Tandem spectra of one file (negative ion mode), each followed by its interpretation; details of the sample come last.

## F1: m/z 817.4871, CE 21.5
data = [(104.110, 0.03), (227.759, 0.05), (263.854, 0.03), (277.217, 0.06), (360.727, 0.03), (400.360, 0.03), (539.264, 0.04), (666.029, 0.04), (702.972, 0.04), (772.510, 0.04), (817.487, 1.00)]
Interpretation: Probably PI 33:3, C42H75O13P, as [M-H]-. Observed at 571 s.

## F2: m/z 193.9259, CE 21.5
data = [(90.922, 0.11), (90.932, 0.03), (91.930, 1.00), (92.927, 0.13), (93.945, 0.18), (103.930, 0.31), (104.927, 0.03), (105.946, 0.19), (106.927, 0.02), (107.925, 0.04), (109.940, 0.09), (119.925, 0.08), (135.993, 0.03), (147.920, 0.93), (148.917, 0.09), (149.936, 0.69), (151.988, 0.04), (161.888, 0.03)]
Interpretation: Reads as inorganic or metal-containing ion. Confidence 0.80. Observed at 571 s.

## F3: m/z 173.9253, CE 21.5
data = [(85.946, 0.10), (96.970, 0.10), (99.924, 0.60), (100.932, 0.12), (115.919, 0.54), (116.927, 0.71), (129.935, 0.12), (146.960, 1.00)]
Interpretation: Reads as inorganic or metal-containing ion. Confidence 0.80. Observed at 571 s.

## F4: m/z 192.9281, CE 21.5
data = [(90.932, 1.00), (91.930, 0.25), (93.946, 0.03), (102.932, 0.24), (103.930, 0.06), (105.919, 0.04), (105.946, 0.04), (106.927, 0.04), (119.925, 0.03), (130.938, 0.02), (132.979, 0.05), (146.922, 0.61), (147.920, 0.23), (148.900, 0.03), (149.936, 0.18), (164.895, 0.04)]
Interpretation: Reads as inorganic or metal-containing ion. Confidence 0.80. Observed at 571 s.

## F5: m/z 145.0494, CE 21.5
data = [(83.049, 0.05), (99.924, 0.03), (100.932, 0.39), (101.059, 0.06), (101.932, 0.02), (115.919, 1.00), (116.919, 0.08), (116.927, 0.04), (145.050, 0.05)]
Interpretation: Reads as inorganic or metal-containing ion. Confidence 0.80. The spectrum may be mixed. Observed at 571 s.

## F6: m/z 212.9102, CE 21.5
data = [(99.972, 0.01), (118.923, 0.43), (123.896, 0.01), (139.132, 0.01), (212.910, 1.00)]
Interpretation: Reads as inorganic or metal-containing ion. Confidence 0.65. Observed at 572 s.

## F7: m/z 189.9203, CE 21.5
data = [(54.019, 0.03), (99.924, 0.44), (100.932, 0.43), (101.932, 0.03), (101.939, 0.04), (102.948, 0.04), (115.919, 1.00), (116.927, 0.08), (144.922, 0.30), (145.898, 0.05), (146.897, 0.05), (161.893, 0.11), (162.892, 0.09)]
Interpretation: Reads as inorganic or metal-containing ion. Confidence 0.80. Observed at 572 s.

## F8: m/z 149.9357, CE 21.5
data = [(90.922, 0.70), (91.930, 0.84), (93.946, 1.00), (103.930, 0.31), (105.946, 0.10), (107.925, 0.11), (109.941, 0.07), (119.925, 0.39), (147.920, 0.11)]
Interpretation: Reads as inorganic or metal-containing ion. Confidence 0.80. Observed at 574 s.

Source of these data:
Sample origin: Solanum lycopersicum
Acquired on: Thermo Q Exactive Plus Orbitrap
Study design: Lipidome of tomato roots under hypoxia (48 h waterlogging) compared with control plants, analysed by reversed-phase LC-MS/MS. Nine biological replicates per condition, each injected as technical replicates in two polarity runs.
Material: roots
Extract: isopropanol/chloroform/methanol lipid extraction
Treatment: hypoxia (48 h waterlogging)
Method: C30 reversed phase, negative mode
Strain: Moneymaker
Title: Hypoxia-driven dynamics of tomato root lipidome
